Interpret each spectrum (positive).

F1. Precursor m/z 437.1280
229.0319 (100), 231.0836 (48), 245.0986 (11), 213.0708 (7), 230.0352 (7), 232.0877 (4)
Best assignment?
Formula candidates: C22H21N4O4S+ 0.26. RT 0.5 min.

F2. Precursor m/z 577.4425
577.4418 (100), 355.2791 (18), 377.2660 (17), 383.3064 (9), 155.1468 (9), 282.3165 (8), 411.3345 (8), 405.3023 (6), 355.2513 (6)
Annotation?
Ion formula C33H62NaO6+; adduct and structure open. A better scan would help confirm this. RT 11.7 min.

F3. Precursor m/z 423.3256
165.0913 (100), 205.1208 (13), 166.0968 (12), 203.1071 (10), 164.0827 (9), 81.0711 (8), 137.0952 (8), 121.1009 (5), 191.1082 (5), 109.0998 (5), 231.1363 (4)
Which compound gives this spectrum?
Tentative composition C29H43O2+. Likely class: Prenol lipids. RT 10.1 min.
Chance of each structure: Vatiquinone, CC(C)=CCCC(C)=CCCC(C)=CCCC(C)(O)CCC1=C(C)C(=O)C(C)=C(C)C1=O as [M+H-H2O]+, p=0.07; CC(C=CC1C(C)CCCC1(C)C)=CC=CC1(C)CCc2c(C)c(O)c(C)c(C)c2O1 as [M+H]+, p=0.06; CC(C)=CCCC(C)=CCCC(C)=CC=CC1(C)CCc2c(C)c(O)c(C)c(C)c2O1 as [M+H]+ (in silico), p=0.04; not listed, p=0.83
Peak assignments: 121.1009 C9H13+; 137.0952 C9H13O+; 165.0913 C10H13O2+; 203.1071 C13H15O2+

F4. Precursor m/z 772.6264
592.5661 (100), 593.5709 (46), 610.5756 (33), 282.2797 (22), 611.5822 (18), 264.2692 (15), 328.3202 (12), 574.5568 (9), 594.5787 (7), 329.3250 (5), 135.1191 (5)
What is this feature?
C44H86NO9+; most likely C44H85NO9 as [M+H]+. No structure assigned. Likely class: Sphingolipids. RT 11.3 min.
Peak assignments: 264.2692 C18H34N+; 282.2797 C18H36NO+; 328.3202 C20H42NO2+; 574.5568 C38H72NO2+; 592.5661 C38H74NO3+; 594.5787 C38H76NO3+; 610.5756 C38H76NO4+

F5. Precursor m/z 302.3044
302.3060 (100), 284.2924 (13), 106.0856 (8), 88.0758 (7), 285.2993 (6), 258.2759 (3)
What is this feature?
Tentative composition C18H40NO2+. RT 6.4 min.

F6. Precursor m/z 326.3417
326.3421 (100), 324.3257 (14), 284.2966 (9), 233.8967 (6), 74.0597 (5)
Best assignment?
C21H44NO+; most likely C21H43NO as [M+H]+. No structure assigned. RT 9.8 min.

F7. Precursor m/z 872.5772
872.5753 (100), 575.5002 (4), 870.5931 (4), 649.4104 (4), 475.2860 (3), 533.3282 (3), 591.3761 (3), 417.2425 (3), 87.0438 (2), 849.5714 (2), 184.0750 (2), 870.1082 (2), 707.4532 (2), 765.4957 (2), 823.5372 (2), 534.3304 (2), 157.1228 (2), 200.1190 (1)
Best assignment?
Low-mass fragments fit 157.1228 C9H17O2+, 87.0438 C4H7O2+. RT 11.0 min.

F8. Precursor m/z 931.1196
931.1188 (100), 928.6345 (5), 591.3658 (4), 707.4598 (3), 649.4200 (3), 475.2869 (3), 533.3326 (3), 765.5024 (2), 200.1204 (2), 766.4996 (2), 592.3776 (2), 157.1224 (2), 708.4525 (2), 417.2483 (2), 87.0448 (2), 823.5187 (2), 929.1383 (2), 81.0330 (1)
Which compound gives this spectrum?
Low-mass fragments fit 157.1224 C9H17O2+, 87.0448 C4H7O2+. RT 11.3 min.

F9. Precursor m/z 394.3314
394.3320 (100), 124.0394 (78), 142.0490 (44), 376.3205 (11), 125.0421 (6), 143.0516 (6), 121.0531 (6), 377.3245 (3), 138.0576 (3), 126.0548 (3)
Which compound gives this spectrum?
Tentative composition C24H44NO3+. RT 9.2 min.
Peak assignments: 124.0394 C6H6NO2+; 126.0548 C6H8NO2+; 142.0490 C6H8NO3+; 376.3205 C24H42NO2+ (H2O lost); 394.3320 precursor

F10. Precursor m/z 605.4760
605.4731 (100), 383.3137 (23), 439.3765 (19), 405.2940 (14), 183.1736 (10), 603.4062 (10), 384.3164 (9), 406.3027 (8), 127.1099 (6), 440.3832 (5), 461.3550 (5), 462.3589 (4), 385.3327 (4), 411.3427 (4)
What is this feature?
Ion formula C35H66NaO6+; adduct and structure open. A better scan would help confirm this. RT 12.4 min.

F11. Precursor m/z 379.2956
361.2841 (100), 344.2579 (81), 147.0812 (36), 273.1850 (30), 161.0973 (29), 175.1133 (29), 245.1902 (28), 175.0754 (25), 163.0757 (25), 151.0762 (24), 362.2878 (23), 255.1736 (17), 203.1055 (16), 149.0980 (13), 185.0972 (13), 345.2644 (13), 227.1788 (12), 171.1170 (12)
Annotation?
C22H39N2O3+; most likely C22H38N2O3 as [M+H]+. No structure assigned. RT 5.4 min.
Peak assignments: 147.0812 C10H11O+; 151.0762 C9H11O2+; 163.0757 C10H11O2+; 171.1170 C13H15+; 175.0754 C11H11O2+; 245.1902 C17H25O+; 344.2579 C22H34NO2+ (H2O + NH3 lost); 345.2644 C22H35NO2+•; 361.2841 C22H37N2O2+ (H2O lost)

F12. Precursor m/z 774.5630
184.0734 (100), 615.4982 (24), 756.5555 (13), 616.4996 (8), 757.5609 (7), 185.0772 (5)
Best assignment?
Tentatively the lipid PC 34:2;O (C42H80NO9P, [M+H]+). RT 9.7 min.
Peak assignments: 184.0734 C5H15NO4P+; 615.4982 C39H67O5+; 756.5555 C42H79NO8P+ (H2O lost)

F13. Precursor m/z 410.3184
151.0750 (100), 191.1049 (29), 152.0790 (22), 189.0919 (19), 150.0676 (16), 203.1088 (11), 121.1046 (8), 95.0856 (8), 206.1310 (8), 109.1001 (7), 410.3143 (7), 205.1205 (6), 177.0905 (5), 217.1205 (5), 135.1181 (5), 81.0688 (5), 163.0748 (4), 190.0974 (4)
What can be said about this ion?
Low-mass fragments fit 95.0856 C7H11+. Formula candidates: C24H45NO2P+ 0.15. RT 9.9 min.

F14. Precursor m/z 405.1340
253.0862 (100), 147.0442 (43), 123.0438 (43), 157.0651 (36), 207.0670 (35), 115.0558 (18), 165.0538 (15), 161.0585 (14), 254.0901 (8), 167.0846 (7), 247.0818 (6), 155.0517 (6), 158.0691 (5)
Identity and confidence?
Tentative composition C24H21O6+. RT 5.4 min.
Peak assignments: 123.0438 C7H7O2+; 147.0442 C9H7O2+; 157.0651 C11H9O+; 165.0538 C9H9O3+; 167.0846 C13H11+; 253.0862 C16H13O3+

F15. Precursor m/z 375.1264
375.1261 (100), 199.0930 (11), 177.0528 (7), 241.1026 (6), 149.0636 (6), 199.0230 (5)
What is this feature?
Tentative composition C14H24NaO10+. RT 3.0 min.
Peak assignments: 177.0528 C8H10NaO3+; 199.0230 C8H7O6+; 199.0930 C8H16NaO4+; 375.1261 precursor

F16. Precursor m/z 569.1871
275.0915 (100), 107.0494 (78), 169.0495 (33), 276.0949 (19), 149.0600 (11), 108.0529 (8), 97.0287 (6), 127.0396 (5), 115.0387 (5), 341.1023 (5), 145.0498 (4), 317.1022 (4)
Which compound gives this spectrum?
C26H33O14+; most likely C26H32O14 as [M+H]+. No structure assigned. Likely class: Flavonoids. RT 4.0 min.
Chance of each structure for C26H32O14 [M+H]+: O=C(CCc1ccc(O)cc1)c1c(O)cc(O)cc1OC1OC(COC2OCC(O)C(O)C2O)C(O)C(O)C1O, p=0.30; Phloretin xylosyl-galactoside, O=C(CCc1ccc(O)cc1)c1c(O)cc(O)cc1OC1OC(CO)C(O)C(O)C1OC1OC(CO)C(O)C1O, p=0.04; not listed, p=0.66
Peak assignments: 97.0287 C5H5O2+; 107.0494 C7H7O+; 115.0387 C5H7O3+; 127.0396 C6H7O3+; 145.0498 C6H9O4+; 149.0600 C9H9O2+; 169.0495 C8H9O4+; 275.0915 C15H15O5+; 317.1022 C17H17O6+; 341.1023 C19H17O6+

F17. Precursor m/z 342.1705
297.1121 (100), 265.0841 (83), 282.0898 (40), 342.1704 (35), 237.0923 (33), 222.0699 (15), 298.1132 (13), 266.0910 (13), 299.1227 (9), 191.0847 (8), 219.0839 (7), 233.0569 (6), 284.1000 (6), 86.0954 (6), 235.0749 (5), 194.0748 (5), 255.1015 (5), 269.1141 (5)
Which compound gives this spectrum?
Tentative composition C20H24NO4+. This spectrum alone may not be enough to confirm it. RT 3.3 min.

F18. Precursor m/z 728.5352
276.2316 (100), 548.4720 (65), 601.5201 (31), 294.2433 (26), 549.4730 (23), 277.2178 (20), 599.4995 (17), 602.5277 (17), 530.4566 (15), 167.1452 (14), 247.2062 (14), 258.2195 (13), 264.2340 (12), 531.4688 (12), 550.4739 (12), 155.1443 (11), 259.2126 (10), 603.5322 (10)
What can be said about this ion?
Precursor loses C6H12O6 to 548.4720. RT 9.1 min.

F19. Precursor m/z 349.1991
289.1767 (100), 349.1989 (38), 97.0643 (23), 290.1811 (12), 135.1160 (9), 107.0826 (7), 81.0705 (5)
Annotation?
Tentative composition C18H30NaO5+. RT 6.5 min.
Peak assignments: 81.0705 C6H9+; 97.0643 C6H9O+; 135.1160 C10H15+; 289.1767 C16H26NaO3+ (C2H4O2 lost); 349.1989 precursor

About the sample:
Source given for the study: food metagenome
Instrument: maXis
Preparation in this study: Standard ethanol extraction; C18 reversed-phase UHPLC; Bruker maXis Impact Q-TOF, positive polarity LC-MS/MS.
Run details: extract: ethanol; method: C18 RP-UHPLC, positive mode, maXis Impact; material: apple
Data set: GFOP - Food - Plate12 fruit vegetable
